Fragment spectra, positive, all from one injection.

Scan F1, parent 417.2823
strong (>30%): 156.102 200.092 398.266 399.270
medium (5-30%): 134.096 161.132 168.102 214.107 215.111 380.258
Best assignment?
Likely formula C25H37NO4 ([M+H]+, ion C25H38NO4+). What was isolated is the M+1 isotope of that ion. Retention time: 8.9 min.

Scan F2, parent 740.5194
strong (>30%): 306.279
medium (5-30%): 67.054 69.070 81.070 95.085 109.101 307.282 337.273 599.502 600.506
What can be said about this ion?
Probably PE 34:1, C39H76NO8P, as [M+Na]+. This ion alone may not settle the call. Retention time: 8.9 min.
Assigned peaks: 67.054 = C5H7+ | 69.070 = C5H9+ | 81.070 = C6H9+ | 95.085 = C7H11+ | 109.101 = C8H13+ | 306.279 = C20H36NO+ | 337.273 = C21H37O3+

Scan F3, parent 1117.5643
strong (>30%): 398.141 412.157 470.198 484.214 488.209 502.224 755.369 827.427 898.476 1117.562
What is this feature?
No confident match or formula. Retention time: 8.9 min.

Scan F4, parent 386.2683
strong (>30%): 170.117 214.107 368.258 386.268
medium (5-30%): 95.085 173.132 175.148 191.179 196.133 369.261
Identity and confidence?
Likely formula C24H35NO3 ([M+H]+, ion C24H36NO3+). Retention time: 8.9 min.
Assigned peaks: 95.085 = C7H11+ | 170.117 = C9H16NO2+ | 173.132 = C13H17+ | 175.148 = C13H19+ | 191.179 = C14H23+ | 196.133 = C11H18NO2+ | 368.258 = C24H34NO2+ (H2O lost) | 386.268 = C24H36NO3+ (precursor)

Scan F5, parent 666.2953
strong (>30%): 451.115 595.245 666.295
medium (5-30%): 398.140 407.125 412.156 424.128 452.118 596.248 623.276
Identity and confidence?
No annotation. Retention time: 9.0 min.

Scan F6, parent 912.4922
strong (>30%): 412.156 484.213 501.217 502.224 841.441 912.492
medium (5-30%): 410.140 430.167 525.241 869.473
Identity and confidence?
Unknown. Retention time: 9.1 min.

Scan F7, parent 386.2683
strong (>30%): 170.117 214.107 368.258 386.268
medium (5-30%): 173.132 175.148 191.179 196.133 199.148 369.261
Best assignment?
Likely formula C24H35NO3 ([M+H]+, ion C24H36NO3+). Retention time: 9.1 min.
Assigned peaks: 170.117 = C9H16NO2+ | 173.132 = C13H17+ | 175.148 = C13H19+ | 191.179 = C14H23+ | 196.133 = C11H18NO2+ | 199.148 = C15H19+ | 368.258 = C24H34NO2+ (H2O lost) | 386.268 = C24H36NO3+ (precursor)

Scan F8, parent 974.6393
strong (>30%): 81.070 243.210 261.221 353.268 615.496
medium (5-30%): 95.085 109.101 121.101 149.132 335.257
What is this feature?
Fragments with one fitting formula: 149.132 C11H17+, 109.101 C8H13+, 95.085 C7H11+, 81.070 C6H9+. Retention time: 9.1 min.

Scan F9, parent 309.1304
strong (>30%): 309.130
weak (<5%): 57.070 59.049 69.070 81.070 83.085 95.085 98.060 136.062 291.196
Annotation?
Likely formula C14H22O6 ([M+Na]+, ion C14H22NaO6+). This scan alone may not settle the call. Retention time: 9.2 min.
Assigned peaks: 57.070 = C4H9+ | 59.049 = C3H7O+ | 69.070 = C5H9+ | 81.070 = C6H9+ | 83.085 = C6H11+ | 95.085 = C7H11+ | 309.130 = C14H22NaO6+ (precursor)

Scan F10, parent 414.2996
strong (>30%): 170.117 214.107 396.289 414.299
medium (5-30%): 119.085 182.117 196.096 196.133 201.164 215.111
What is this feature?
Likely formula C26H39NO3 ([M+H]+, ion C26H40NO3+). Retention time: 9.2 min.

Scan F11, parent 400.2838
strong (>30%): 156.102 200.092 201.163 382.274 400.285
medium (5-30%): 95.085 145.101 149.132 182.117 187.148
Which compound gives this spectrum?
Likely formula C25H37NO3 ([M+H]+, ion C25H38NO3+). Retention time: 9.2 min.
Possible structures for C25H37NO3 [M+H]+ (probability): CC=C(C)C1C(C)=CC2CCCC(C)C2C1C(=O)C1=C(O)C(C(C)C)N(C)C1=O: 0.42 | CC=C(C)C1C(C)=CC2CCCC(C)C2C1C(O)=C1C(=O)NC(C(C)CC)C1=O (in silico): 0.04 | other: 0.54
Assigned peaks: 95.085 = C7H11+ | 145.101 = C11H13+ | 149.132 = C11H17+ | 156.102 = C8H14NO2+ | 182.117 = C10H16NO2+ | 187.148 = C14H19+ | 201.163 = C15H21+ | 382.274 = C25H36NO2+ (H2O lost) | 400.285 = C25H38NO3+ (precursor)

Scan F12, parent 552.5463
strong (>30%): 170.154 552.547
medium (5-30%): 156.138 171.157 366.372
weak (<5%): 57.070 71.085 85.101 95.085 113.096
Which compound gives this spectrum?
Likely formula C34H69N3O2 ([M+H]+, ion C34H70N3O2+). Likely class: Fatty Acyls. Retention time: 9.2 min.
Possible structures for C34H69N3O2 [M+H]+ (probability): CCCCCCCCCCCCCCCCCCCC(=O)NCCCCNCCCNC(=O)CCCCCC (in silico): 0.12 | other: 0.88
Assigned peaks: 57.070 = C4H9+ | 113.096 = C7H13O+ | 156.138 = C9H18NO+ | 170.154 = C10H20NO+ | 366.372 = C24H48NO+ | 552.547 = C34H70N3O2+ (precursor)

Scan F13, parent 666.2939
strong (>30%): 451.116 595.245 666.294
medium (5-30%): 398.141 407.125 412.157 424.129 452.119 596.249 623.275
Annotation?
No annotation. Retention time: 9.2 min.

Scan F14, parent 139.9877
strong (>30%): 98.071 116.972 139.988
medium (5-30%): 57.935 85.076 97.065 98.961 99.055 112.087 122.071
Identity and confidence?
Likely inorganic or metal-containing ion. This scan alone may not settle the call. Retention time: 9.2 min.

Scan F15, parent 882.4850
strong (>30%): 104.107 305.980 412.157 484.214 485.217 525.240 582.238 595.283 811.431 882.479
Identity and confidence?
Fragments with one fitting formula: 104.107 C5H14NO+. Often a marker: 104.107 (choline); isomers are possible. Retention time: 9.3 min.

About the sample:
Species: Alternaria
Acquired on: Q Exactive
Sample: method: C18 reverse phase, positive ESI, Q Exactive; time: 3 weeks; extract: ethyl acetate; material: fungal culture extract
Data set: Chemical and Genetic Fungal Diversity
